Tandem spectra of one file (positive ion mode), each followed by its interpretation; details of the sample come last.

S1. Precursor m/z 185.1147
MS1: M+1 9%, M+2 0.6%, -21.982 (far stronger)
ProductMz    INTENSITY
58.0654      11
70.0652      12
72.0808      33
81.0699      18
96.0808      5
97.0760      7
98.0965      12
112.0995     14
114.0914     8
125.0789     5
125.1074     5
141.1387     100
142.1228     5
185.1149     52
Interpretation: Low-mass fragments fit 114.0914 C6H12NO+. Retention 12.8 min.

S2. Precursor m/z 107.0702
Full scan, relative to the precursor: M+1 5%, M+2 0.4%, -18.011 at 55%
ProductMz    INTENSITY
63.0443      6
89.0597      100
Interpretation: Tentatively Diethylene glycol, OCCOCCO or a related isomer (C4H10O3, [M+H]+). (p = 0.52). Retention 12.8 min.
Possible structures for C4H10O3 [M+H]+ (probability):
- Diethylene glycol, OCCOCCO (0.47)
- not listed (0.53)
Assigned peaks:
- 63.0443 C2H7O2+ (loss of C2H4O)
- 89.0597 C4H9O2+ (loss of H2O)

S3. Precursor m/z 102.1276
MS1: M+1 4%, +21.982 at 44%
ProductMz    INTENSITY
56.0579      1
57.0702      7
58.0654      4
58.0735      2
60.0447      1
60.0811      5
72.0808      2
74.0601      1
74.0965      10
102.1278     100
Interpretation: Ion C6H16N+, likely [M+H]+ of C6H15N; structure open. Likely class: Organonitrogen compounds. (p = 0.88). Retention 12.8 min.
Possible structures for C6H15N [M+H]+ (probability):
- Triethylamine, CCN(CC)CC (0.46)
- N,N-dimethylbutylamine, CCCCN(C)C (0.10)
- not listed (0.44)
Assigned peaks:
- 57.0702 C4H9+ (loss of C2H7N)
- 58.0654 C3H8N+ (loss of C3H8)
- 60.0811 C3H10N+ (loss of C3H6)
- 72.0808 C4H10N+ (loss of C2H6)
- 74.0965 C4H12N+ (loss of C2H4)
- 102.1278 precursor

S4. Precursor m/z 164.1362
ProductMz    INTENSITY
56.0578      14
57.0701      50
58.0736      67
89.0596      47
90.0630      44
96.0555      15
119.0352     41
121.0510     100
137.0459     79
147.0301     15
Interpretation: No confident match or formula. Retention 12.8 min.

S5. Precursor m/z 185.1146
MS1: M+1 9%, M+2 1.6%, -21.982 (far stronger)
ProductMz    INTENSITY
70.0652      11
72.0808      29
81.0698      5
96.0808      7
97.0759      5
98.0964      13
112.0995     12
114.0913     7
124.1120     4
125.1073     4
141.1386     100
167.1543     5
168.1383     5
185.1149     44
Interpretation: Low-mass fragments fit 114.0913 C6H12NO+. Retention 12.9 min.

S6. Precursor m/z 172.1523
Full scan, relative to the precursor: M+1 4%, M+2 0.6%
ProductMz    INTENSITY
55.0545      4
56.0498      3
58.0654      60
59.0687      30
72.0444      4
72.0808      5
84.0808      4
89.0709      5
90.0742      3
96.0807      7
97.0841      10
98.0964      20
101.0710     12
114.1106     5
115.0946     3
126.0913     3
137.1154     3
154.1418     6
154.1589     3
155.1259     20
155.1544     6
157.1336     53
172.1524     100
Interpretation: Ion C9H19N2O+, likely [M+H]+ of C9H18N2O; structure open. The selected precursor is its M+1 isotope peak. (p = 0.91). Retention 13.0 min.

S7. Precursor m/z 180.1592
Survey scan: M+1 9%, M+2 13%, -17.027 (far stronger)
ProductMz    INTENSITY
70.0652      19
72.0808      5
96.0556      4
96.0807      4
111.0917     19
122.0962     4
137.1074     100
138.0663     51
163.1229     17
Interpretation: No confident match or formula. Retention 13.0 min.

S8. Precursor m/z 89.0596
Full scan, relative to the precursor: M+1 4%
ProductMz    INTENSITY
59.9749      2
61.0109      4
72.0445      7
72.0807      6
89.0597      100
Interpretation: Ion formula probably C4H9O2+. Retention 13.0 min.

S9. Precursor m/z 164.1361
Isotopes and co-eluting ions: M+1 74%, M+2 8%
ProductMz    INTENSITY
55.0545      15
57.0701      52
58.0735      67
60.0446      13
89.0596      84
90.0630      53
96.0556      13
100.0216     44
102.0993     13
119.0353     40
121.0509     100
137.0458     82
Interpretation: No annotation. Retention 13.1 min.

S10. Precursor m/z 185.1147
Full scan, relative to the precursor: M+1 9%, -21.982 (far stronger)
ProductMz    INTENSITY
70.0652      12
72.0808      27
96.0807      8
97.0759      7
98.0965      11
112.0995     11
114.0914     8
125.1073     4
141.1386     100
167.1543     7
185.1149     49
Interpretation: Low-mass fragments fit 114.0914 C6H12NO+. Retention 13.1 min.

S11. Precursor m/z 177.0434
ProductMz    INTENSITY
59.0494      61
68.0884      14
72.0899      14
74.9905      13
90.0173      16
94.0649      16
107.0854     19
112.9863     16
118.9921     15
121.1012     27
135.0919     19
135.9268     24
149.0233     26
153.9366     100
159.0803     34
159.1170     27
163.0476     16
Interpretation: Low-mass fragments fit 94.0649 C6H8N+, 59.0494 C3H7O+. Retention 13.1 min.

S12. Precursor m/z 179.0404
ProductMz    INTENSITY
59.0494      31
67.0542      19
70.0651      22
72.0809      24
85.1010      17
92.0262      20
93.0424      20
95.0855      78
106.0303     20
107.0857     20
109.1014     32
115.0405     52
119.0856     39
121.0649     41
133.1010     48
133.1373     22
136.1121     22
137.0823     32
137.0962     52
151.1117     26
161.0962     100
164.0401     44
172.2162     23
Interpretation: No confident match or formula. Retention 13.1 min.

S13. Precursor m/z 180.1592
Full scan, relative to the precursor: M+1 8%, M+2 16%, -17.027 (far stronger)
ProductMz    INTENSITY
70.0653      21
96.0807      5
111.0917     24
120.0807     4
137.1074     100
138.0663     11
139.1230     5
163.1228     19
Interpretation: No confident match or formula. Retention 13.1 min.

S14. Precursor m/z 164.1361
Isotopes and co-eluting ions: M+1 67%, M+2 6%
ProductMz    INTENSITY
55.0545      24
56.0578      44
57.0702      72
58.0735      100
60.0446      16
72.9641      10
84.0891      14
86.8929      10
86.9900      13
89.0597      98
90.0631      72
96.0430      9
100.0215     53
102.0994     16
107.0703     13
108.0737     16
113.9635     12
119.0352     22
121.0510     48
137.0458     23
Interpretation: Precursor loses C4H8 to 108.0737. Retention 13.2 min.

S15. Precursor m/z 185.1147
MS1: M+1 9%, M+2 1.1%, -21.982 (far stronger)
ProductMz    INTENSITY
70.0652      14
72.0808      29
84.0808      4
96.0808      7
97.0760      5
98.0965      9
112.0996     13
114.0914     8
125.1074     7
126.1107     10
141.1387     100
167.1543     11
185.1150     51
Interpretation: Low-mass fragments fit 125.1074 C7H13N2+, 114.0914 C6H12NO+. Retention 13.2 min.

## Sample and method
Species: Mus musculus
Instrument: Thermo Exactive Plus Orbitrap
Sample: material: bone marrow-derived macrophages; method: HILIC, positive mode; time: 9 h; genotype: wild type; treatment: LPS; chromatography: HILIC; XBridge BEH Amide (150 x 2.1mm, 2.5um)
Dataset: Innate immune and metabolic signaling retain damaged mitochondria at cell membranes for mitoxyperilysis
